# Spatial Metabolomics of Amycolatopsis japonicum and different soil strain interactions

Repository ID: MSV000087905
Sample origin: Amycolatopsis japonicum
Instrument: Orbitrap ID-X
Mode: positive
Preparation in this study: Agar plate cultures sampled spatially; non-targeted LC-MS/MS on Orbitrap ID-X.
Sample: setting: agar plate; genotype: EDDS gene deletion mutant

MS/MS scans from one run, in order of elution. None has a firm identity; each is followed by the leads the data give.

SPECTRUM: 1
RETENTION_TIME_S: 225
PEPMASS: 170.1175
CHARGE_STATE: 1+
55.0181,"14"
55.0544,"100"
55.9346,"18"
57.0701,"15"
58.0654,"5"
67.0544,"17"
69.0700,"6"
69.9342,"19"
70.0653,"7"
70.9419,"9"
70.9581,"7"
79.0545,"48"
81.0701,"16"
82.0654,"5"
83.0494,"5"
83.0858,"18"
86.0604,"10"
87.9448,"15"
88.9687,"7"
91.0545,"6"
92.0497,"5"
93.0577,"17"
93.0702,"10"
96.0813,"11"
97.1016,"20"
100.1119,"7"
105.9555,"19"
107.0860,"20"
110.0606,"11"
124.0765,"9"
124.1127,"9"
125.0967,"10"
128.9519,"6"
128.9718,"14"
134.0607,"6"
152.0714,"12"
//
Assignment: Likely formula C9H15NO2 ([M+H]+, ion C9H16NO2+).
Fragment ions: 55.0181 = C3H3O+ loss of C6H13NO; 55.0544 = C4H7+ loss of C5H9NO2; 57.0701 = C4H9+ loss of C5H7NO2; 58.0654 = C3H8N+ loss of C6H8O2; 67.0544 = C5H7+ loss of C4H9NO2; 69.0700 = C5H9+ loss of C4H7NO2; 70.0653 = C4H8N+ loss of C5H8O2; 79.0545 = C6H7+ loss of C3H9NO2; 81.0701 = C6H9+ loss of C3H7NO2; 82.0654 = C5H8N+ loss of C4H8O2; 83.0494 = C5H7O+ loss of C4H9NO; 83.0858 = C6H11+ loss of C3H5NO2; 86.0604 = C4H8NO+ loss of C5H8O; 91.0545 = C7H7+ loss of C2H9NO2; 92.0497 = C6H6N+ loss of C3H10O2; 93.0577 = C6H7N+•; 93.0702 = C7H9+ loss of C2H7NO2; 96.0813 = C6H10N+ loss of C3H6O2; 97.1016 = C7H13+ loss of C2H3NO2; 100.1119 = C6H14N+ loss of C3H2O2; 107.0860 = C8H11+ loss of CH5NO2; 110.0606 = C6H8NO+ loss of C3H8O; 124.0765 = C7H10NO+ loss of C2H6O; 124.1127 = C8H14N+ loss of CH2O2; 125.0967 = C8H13O+ loss of CH3NO

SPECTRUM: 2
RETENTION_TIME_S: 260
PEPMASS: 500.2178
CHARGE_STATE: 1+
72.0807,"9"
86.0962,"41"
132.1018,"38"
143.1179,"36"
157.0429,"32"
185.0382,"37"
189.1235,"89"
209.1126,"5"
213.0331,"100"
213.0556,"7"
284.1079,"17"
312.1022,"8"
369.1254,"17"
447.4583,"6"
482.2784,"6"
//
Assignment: Fragments with one fitting formula: 143.1179 C7H15N2O+, 132.1018 C6H14NO2+, 86.0962 C5H12N+, 72.0807 C4H10N+. Possible markers: 86.0962 (leucine or isoleucine immonium).

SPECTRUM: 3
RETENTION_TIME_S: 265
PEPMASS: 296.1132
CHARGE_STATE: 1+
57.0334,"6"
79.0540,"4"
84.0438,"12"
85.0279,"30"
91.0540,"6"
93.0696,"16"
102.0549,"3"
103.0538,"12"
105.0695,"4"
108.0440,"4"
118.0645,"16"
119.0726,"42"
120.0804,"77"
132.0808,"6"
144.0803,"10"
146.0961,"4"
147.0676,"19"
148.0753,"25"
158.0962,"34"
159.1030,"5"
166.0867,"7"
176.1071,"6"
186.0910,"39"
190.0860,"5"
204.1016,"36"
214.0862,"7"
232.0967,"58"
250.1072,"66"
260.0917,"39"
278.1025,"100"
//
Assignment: Likely 2-[[(1R)-1-carboxy-2-phenylethyl]amino]pentanedioic acid, O=C(O)CCC(NC(Cc1ccccc1)C(=O)O)C(=O)O or a close isomer (C14H17NO6, [M+H]+). Class: Carboxylic acids and derivatives.
Fragment ions: 57.0334 = C3H5O+; 79.0540 = C6H7+; 84.0438 = C4H6NO+; 85.0279 = C4H5O2+; 91.0540 = C7H7+; 93.0696 = C7H9+; 103.0538 = C8H7+ loss of C6H11NO6; 108.0440 = C6H6NO+ loss of C8H12O5; 118.0645 = C8H8N+ loss of C6H10O6; 119.0726 = C8H9N+•; 120.0804 = C8H10N+ loss of C6H8O6; 132.0808 = C9H10N+ loss of C5H8O6; 144.0803 = C10H10N+ loss of C4H8O6; 147.0676 = C9H9NO+•; 148.0753 = C9H10NO+ loss of C5H8O5; 158.0962 = C11H12N+ loss of C3H6O6; 166.0867 = C9H12NO2+ loss of C5H6O4; 176.1071 = C11H14NO+ loss of C3H4O5; 186.0910 = C12H12NO+ loss of C2H6O5; 190.0860 = C11H12NO2+ loss of C3H6O4; 204.1016 = C12H14NO2+ loss of C2H4O4; 214.0862 = C13H12NO2+ loss of CH6O4; 232.0967 = C13H14NO3+ loss of CH2O2 + H2O; 250.1072 = C13H16NO4+ loss of CH2O2; 260.0917 = C14H14NO4+ loss of 2 H2O; 278.1025 = C14H16NO5+ loss of H2O
Structure candidates for C14H17NO6 [M+H]+, most likely first: 0.46 2-[[(1R)-1-carboxy-2-phenylethyl]amino]pentanedioic acid, O=C(O)CCC(NC(Cc1ccccc1)C(=O)O)C(=O)O; 0.54 other

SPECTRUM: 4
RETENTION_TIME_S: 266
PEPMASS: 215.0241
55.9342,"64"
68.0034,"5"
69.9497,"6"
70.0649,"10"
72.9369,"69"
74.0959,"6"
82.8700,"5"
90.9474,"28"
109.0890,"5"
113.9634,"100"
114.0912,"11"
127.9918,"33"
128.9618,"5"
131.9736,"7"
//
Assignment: Reads as inorganic or metal-containing ion.

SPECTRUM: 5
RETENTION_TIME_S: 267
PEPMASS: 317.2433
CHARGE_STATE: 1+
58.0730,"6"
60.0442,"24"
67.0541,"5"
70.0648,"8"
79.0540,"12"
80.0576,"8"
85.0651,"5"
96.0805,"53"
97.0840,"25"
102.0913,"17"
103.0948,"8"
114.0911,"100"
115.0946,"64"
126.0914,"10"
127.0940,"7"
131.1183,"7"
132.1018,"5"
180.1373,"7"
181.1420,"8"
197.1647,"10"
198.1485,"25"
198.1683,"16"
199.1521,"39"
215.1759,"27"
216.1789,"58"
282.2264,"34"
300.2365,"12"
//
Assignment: Ion formula probably C16H33N2O4+.
Fragment ions: 60.0442 = C2H6NO+; 67.0541 = C5H7+; 70.0648 = C4H8N+; 79.0540 = C6H7+; 85.0651 = C5H9O+; 96.0805 = C6H10N+; 102.0913 = C5H12NO+; 114.0911 = C6H12NO+; 126.0914 = C7H12NO+ loss of C9H21NO3; 131.1183 = C6H15N2O+ loss of C10H18O3; 132.1018 = C6H14NO2+ loss of C10H19NO2; 197.1647 = C11H21N2O+ loss of C5H12O3; 198.1485 = C11H20NO2+ loss of C5H13NO2; 215.1759 = C11H23N2O2+ loss of C5H10O2

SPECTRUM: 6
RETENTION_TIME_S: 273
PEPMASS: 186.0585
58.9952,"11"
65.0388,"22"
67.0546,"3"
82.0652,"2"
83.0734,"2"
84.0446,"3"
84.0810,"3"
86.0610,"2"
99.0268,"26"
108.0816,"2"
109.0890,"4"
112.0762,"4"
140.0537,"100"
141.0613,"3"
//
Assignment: Composition C8H12NO2S+; not identified further.

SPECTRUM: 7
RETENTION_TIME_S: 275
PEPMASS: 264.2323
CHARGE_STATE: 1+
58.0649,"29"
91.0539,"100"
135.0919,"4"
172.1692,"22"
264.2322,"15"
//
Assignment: Likely formula C17H30NO ([M]+, ion C17H30NO+). Class: Benzene and substituted derivatives.
Fragment ions: 58.0649 = C3H8N+; 91.0539 = C7H7+ loss of C10H23NO; 172.1692 = C10H22NO+ loss of C7H8; 264.2322 = precursor
Structure candidates for C17H30NO [M]+, most likely first: 0.23 C[N+](C)(CCCCCCCCO)Cc1ccccc1 (in silico); 0.77 other

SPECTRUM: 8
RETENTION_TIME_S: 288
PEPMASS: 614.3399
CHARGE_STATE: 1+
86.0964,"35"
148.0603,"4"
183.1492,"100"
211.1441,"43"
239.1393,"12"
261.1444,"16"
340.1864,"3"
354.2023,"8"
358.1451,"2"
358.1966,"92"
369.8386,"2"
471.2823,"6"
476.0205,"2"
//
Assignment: Fragments with one fitting formula: 86.0964 C5H12N+. Possible markers: 86.0964 (leucine or isoleucine immonium).
